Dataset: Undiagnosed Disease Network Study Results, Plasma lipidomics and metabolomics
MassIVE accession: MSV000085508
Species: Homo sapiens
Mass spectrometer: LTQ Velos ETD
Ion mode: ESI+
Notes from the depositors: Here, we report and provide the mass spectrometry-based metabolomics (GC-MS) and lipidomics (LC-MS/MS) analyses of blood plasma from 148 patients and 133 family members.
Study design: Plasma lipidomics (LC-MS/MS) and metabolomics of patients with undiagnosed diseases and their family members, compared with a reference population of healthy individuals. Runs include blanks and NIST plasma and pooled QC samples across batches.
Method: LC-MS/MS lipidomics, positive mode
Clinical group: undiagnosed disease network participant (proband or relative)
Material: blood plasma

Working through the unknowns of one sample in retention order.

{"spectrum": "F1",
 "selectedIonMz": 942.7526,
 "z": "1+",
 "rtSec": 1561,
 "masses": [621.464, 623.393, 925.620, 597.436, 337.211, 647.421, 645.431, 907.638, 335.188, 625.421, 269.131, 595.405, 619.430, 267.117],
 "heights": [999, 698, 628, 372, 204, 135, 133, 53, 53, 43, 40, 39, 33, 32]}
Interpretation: Ion formula probably C61H100NO6+. Much of the strong signal is not assigned to this ion.

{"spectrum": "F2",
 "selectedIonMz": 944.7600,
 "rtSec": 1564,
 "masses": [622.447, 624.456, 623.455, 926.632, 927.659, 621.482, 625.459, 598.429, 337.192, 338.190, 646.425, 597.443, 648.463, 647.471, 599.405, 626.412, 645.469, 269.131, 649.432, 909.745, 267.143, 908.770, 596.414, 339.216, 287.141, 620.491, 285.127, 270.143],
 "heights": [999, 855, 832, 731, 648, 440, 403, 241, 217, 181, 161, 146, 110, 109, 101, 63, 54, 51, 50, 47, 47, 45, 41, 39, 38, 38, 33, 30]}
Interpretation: Ion formula probably C61H100NO6+. The selected precursor is its M+2 isotope peak.

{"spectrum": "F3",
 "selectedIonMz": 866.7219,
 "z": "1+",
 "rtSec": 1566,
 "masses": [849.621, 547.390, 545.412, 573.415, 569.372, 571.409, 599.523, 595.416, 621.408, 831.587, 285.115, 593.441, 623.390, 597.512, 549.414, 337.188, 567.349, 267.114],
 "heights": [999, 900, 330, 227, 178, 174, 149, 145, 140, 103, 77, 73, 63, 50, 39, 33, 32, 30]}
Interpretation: Ion formula probably C55H96NO6+.

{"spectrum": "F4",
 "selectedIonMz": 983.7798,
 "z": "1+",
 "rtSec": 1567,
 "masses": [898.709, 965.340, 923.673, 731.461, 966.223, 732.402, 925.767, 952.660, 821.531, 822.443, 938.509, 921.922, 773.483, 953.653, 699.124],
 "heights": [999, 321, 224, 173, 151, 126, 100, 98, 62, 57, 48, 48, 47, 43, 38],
 "ann": ["C62H92NO3+ (CH11NO3 lost)", "", "", "", "", "", "C62H101O5+ (CH2N2O lost)", "", "", "", "", "", "", "", ""]}
Interpretation: Ion formula probably C63H103N2O6+. Another ion of the same compound would help confirm this.

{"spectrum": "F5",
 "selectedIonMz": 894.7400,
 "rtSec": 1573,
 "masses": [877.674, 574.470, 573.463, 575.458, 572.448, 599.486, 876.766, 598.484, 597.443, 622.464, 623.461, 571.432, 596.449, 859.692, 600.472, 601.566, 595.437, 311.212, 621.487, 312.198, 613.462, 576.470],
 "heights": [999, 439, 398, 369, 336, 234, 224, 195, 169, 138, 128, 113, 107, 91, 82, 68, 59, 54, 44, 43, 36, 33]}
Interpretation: Ion formula probably C57H98NO6+. The selected precursor is its M+2 isotope peak.

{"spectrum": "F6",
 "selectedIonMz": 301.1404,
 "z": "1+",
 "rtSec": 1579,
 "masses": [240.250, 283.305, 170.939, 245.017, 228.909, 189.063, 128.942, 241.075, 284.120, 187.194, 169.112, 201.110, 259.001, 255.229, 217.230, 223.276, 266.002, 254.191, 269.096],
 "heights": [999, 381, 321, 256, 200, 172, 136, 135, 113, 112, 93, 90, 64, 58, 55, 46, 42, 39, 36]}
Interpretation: Ion formula probably C16H22NaO4+. A better scan would help confirm this. Much of the strong signal is not assigned to this ion.

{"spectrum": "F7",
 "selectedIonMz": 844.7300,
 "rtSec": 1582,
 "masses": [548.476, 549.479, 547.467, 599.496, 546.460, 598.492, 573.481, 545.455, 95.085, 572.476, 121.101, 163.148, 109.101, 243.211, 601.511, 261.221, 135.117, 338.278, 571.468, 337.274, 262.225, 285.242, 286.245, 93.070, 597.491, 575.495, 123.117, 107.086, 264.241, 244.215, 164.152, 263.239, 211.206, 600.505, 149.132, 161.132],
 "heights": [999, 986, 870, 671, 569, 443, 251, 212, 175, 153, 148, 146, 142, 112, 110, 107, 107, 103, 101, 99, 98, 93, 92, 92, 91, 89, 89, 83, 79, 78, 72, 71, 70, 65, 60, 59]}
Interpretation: Ion formula probably C53H96NO6+. The selected precursor is its M+2 isotope peak.

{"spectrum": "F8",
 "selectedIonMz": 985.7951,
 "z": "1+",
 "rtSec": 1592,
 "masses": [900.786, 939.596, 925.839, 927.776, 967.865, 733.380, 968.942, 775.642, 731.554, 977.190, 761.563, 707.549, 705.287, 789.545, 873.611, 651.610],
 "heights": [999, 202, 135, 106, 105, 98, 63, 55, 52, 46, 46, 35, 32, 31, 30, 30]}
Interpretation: Ion formula probably C63H105N2O6+. Another ion of the same compound would help confirm this.

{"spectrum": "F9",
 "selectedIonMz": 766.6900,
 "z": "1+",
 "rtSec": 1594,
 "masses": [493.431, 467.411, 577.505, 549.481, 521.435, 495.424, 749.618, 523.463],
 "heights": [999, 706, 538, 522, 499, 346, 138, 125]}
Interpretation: Ion formula C47H92NO6+; adduct and structure open.

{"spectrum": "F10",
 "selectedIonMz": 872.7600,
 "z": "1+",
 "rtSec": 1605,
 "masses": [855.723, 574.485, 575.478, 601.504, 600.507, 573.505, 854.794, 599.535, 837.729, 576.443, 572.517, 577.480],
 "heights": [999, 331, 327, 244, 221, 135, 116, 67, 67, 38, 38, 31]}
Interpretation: Ion formula probably C55H100NO6+. The selected precursor is its M+2 isotope peak.

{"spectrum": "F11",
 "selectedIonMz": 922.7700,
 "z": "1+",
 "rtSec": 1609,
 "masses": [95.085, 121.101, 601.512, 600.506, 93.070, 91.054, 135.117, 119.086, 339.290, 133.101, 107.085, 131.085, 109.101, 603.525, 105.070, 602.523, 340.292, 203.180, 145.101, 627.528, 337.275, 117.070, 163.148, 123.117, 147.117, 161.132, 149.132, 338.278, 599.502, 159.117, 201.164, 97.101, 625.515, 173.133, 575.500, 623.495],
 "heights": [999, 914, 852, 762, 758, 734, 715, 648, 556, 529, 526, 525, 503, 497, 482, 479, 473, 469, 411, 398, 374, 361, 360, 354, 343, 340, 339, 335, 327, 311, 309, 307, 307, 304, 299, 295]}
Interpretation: Fragments with one fitting formula: 173.133 C13H17+, 163.148 C12H19+, 161.132 C12H17+, 159.117 C12H15+, 149.132 C11H17+, 147.117 C11H15+, 145.101 C11H13+, 135.117 C10H15+, 133.101 C10H13+, 131.085 C10H11+, 123.117 C9H15+, 121.101 C9H13+, 119.086 C9H11+, 117.070 C9H9+, 109.101 C8H13+, 107.085 C8H11+, 105.070 C8H9+, 97.101 C7H13+, 95.085 C7H11+, 93.070 C7H9+, 91.054 C7H7+.

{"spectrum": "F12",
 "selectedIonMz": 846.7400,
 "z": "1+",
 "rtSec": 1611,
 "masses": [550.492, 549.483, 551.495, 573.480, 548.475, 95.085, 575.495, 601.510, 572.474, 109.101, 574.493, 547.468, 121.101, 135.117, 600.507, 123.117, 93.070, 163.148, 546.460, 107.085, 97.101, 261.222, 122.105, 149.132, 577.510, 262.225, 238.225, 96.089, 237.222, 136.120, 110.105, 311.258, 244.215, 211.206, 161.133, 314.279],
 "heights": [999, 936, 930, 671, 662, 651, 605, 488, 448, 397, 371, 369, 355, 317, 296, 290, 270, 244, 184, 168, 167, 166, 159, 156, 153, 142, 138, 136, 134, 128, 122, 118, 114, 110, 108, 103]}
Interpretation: Ion formula probably C53H98NO6+. The selected precursor is its M+2 isotope peak.

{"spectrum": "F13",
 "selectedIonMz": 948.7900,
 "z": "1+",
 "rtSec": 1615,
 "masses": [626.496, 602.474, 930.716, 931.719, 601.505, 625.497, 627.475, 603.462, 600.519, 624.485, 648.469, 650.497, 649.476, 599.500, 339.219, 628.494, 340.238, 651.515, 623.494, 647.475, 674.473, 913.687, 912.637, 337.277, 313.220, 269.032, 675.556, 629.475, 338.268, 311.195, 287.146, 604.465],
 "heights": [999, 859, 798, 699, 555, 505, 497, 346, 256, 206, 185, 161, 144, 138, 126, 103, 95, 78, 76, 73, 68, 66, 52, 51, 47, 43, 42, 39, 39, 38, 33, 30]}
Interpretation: Ion formula probably C61H104NO6+. The selected precursor is its M+2 isotope peak.

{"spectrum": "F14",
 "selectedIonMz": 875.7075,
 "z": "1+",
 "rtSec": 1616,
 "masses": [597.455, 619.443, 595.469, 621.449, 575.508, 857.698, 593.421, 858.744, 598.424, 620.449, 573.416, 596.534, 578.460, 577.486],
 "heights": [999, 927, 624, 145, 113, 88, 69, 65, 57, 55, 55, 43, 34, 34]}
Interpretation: Ion formula C55H96NaO6+; adduct and structure open. A better scan would help confirm this.

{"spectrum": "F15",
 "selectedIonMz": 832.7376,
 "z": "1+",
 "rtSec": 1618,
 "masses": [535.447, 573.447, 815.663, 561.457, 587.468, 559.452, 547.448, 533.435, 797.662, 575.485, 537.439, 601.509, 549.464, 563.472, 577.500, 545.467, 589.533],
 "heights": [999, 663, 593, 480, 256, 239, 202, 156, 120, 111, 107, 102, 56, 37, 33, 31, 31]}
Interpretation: Ion formula probably C52H98NO6+. Much of the strong signal is not assigned to this ion.
